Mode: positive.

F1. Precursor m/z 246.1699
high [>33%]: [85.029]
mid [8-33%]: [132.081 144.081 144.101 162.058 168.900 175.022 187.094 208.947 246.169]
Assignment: Ion formula C12H24NO4+; adduct and structure open. Retention time: 88 s.

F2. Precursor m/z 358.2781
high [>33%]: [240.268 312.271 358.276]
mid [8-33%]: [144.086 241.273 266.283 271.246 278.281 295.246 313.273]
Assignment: Best ion formula, uncertain: C20H40NO2S+. A better scan would help confirm this. Retention time: 419 s.
Peaks:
- 358.276: C20H40NO2S+ (precursor)
- 312.271: C19H38NS+ loss of CH2O2
- 295.246: C19H35S+ loss of CH5NO2
- 271.246: C17H35S+ loss of C3H5NO2
- 266.283: C18H36N+ loss of C2H4O2S
- 240.268: C16H34N+ loss of C4H6O2S

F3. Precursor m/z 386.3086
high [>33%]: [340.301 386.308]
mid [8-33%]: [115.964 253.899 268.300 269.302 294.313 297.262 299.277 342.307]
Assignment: Best ion formula, uncertain: C22H44NO2S+. Retention time: 461 s.
Peaks:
- 386.308: C22H44NO2S+ (precursor)
- 340.301: C21H42NS+ loss of CH2O2
- 299.277: C19H39S+ loss of C3H5NO2
- 297.262: C19H37S+ loss of C3H7NO2
- 268.300: C18H38N+ loss of C4H6O2S

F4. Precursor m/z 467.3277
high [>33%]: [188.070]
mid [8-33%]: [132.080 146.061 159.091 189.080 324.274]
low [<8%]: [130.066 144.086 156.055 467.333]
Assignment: Tentatively the lipid FA 18:2 amide of tryptophan (C29H42N2O3, [M+H]+). Retention time: 465 s.
Peaks:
- 188.070: C11H10NO2+
- 159.091: C10H11N2+
- 132.080: C9H10N+
- 130.066: C9H8N+

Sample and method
Organism or sample type: Mus musculus
Acquired on: impact
Material: caecum tissue
Health: healthy
Method: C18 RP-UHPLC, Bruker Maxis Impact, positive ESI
Extract: methanol-water (1:1)
Project: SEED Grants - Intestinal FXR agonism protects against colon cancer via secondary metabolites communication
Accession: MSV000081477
